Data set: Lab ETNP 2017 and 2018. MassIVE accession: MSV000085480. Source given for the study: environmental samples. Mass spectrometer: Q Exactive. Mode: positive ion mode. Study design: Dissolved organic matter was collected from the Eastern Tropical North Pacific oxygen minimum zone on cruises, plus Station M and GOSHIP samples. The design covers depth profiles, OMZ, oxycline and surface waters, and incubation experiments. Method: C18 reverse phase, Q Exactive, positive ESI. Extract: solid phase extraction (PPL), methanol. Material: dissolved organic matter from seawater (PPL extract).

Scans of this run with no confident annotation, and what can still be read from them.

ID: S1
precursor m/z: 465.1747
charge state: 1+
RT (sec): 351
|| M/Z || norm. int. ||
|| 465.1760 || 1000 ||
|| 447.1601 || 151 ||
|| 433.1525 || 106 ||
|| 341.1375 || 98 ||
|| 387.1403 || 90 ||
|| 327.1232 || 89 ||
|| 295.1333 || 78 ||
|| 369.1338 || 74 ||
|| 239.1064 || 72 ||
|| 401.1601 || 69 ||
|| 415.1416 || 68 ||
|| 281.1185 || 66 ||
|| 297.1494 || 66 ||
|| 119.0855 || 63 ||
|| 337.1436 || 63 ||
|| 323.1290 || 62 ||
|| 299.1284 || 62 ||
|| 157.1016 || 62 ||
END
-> Best ion formula, uncertain: C23H29O10+. A better scan would help confirm this.

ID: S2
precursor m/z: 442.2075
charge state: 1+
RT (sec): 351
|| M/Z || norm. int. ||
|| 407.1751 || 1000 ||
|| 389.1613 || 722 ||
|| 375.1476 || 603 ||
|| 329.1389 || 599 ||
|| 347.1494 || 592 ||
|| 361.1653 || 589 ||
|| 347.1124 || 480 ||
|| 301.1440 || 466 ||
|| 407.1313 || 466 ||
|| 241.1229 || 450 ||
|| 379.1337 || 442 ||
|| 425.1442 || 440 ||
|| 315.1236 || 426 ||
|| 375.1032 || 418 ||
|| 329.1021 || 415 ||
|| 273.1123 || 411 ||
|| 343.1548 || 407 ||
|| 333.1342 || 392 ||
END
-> C21H32NO9+; most likely C21H28O9 as [M+NH4]+. No structure assigned.

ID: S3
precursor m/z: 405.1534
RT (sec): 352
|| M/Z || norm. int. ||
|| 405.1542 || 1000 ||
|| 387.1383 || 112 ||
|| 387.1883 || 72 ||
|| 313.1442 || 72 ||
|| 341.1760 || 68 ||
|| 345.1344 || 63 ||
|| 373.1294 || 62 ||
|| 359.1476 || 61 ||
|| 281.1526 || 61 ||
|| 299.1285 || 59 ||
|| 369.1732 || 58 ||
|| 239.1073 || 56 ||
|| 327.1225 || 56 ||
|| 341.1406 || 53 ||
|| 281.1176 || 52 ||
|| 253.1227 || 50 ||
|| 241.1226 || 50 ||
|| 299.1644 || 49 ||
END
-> Best ion formula, uncertain: C21H25O8+. A better scan would help confirm this.

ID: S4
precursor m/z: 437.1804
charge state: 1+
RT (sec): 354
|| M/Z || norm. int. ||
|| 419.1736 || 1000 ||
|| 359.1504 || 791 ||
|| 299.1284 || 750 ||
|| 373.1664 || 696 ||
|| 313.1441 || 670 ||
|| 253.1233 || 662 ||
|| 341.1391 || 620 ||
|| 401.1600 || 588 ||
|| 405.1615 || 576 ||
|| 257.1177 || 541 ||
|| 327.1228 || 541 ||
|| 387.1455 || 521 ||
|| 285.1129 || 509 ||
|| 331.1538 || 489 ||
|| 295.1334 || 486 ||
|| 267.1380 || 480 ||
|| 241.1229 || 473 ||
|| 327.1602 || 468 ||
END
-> C22H29O9+; most likely C22H28O9 as [M+H]+. No structure assigned.

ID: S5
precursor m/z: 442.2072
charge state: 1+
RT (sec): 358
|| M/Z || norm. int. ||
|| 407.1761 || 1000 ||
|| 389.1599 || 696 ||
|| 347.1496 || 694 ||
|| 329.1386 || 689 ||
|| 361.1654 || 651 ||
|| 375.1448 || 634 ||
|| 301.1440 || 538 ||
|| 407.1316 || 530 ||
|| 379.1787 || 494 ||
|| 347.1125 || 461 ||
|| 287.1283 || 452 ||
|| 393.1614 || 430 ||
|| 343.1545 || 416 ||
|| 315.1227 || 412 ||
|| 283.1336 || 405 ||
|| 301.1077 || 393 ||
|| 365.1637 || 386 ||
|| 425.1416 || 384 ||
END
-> C21H32NO9+; most likely C21H28O9 as [M+NH4]+. No structure assigned.

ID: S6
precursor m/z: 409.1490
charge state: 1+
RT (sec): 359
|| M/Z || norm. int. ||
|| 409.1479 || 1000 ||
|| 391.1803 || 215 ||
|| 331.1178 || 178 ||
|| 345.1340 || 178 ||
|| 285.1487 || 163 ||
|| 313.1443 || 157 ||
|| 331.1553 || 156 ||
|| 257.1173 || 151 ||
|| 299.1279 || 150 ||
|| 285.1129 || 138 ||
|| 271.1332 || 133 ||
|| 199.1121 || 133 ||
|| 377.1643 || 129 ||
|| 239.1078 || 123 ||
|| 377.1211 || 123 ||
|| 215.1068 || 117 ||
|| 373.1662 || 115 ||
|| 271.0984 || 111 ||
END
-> Assigned ions: 345.1340 C19H21O6+, 331.1553 C19H23O5+, 331.1178 C18H19O6+, 313.1443 C19H21O4+, 285.1487 C18H21O3+, 257.1173 C16H17O3+. Best ion formula, uncertain: C20H25O9+.
Structure candidates for C20H24O9 [M+H]+, most likely first: Eurycomanone, C=C1C(O)C2(O)OCC34C(CC5C(C)=CC(=O)C(O)C5(C)C23)OC(=O)C(O)C14O 0.32; none of these 0.68

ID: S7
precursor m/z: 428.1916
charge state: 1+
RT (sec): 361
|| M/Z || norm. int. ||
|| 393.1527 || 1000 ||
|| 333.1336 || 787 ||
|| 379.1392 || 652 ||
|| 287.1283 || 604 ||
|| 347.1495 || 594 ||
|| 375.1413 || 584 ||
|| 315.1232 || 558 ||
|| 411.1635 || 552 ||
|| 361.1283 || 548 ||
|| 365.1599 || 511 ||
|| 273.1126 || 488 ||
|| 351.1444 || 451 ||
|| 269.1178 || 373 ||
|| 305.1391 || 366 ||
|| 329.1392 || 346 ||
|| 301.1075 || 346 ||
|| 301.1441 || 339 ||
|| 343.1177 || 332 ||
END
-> C20H30NO9+; most likely C20H26O9 as [M+NH4]+. No structure assigned.

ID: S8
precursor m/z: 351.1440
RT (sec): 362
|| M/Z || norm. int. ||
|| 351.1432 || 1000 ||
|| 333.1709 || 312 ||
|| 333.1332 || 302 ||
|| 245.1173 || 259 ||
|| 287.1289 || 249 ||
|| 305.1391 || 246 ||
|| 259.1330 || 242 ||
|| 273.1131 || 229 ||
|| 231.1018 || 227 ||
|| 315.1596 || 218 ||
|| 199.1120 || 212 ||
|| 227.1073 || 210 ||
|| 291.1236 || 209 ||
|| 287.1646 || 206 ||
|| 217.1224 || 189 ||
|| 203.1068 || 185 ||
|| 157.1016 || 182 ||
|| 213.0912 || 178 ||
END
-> C18H23O7+; most likely C18H22O7 as [M+H]+. No structure assigned.

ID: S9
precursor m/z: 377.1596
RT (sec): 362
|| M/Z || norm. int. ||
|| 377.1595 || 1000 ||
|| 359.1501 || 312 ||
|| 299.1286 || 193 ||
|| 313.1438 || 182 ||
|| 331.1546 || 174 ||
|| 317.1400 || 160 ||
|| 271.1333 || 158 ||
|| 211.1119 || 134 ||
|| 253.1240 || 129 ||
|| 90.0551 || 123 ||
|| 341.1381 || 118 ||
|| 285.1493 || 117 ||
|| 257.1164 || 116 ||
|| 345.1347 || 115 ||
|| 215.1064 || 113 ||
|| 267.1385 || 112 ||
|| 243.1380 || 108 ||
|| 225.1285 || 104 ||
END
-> C20H25O7+; most likely C20H24O7 as [M+H]+. No structure assigned.
Structure candidates for C20H24O7 [M+H]+, most likely first: Ailanthone, C=C1C(O)C2(O)OCC34C(CC5C(C)=CC(=O)C(O)C5(C)C23)OC(=O)CC14 0.06; CC1C(=O)OC2CC34C5CC(C(C)(C)C)C36CC(=O)OC6OC4(C(=O)O5)C21 0.05; Shinjudilactone, CC1=CC(=O)C(O)C2(C)C1CC1OC(=O)CC3C(C)C4(O)C(=O)OCC13C42 0.05; none of these 0.84

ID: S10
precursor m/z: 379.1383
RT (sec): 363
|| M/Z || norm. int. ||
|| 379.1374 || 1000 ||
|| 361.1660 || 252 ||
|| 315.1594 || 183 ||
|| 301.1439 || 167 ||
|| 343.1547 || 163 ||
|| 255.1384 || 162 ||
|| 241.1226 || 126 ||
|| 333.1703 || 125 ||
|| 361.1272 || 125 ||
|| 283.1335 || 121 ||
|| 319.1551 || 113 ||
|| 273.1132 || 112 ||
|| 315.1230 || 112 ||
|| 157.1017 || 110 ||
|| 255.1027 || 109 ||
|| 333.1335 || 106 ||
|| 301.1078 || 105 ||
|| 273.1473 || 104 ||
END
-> Best ion formula, uncertain: C19H23O8+.

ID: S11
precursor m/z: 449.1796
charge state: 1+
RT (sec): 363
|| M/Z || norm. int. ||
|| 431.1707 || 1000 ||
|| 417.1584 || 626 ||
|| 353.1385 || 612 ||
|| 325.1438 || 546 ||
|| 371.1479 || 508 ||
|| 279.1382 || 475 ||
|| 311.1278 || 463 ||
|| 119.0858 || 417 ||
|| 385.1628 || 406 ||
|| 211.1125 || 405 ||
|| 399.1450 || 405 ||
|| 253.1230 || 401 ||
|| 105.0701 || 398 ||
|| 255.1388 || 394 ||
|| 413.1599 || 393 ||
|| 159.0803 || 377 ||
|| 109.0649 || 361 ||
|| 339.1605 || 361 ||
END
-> Best ion formula, uncertain: C23H29O9+. A better scan would help confirm this.

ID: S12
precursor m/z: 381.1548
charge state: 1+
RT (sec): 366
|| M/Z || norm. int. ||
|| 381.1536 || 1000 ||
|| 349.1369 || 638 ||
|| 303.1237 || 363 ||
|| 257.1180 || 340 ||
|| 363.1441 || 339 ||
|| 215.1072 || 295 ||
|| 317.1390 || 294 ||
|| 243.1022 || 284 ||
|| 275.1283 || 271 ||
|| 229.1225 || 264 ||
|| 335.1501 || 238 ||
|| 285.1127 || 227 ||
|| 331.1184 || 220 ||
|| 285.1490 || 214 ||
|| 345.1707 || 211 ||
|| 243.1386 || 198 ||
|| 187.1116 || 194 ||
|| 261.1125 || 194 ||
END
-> C19H25O8+; most likely C19H24O8 as [M+H]+. No structure assigned.

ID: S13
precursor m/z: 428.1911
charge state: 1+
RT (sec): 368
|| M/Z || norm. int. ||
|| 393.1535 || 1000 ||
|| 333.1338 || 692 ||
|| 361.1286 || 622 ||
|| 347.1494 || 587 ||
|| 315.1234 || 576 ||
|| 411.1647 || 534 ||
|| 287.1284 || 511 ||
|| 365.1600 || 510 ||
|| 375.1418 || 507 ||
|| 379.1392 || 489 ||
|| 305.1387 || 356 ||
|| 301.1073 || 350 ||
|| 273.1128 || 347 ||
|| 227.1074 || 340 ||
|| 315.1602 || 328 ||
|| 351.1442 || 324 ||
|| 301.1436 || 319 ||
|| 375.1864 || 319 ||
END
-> C20H30NO9+; most likely C20H26O9 as [M+NH4]+. No structure assigned.

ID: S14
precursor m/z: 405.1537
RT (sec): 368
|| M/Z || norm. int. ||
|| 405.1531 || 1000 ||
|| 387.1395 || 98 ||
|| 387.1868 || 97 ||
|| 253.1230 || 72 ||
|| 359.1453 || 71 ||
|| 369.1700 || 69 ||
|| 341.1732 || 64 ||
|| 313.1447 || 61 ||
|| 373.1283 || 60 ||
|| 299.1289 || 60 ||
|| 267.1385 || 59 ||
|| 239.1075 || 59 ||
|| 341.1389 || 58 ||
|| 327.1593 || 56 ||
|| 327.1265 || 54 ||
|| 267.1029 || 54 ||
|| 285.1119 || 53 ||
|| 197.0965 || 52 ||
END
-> Reads as calcium adduct ion (CaC15H29N2O8+).

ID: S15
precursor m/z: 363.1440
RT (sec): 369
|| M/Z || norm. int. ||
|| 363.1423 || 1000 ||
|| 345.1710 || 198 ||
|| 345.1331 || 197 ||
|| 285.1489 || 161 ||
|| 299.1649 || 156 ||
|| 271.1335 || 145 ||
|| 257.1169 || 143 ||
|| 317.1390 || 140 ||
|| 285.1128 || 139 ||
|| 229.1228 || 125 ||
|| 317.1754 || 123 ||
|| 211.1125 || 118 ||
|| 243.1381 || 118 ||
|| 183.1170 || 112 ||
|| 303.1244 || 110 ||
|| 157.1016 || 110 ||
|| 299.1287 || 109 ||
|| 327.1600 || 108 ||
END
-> C19H23O7+; most likely C19H22O7 as [M+H]+. No structure assigned.
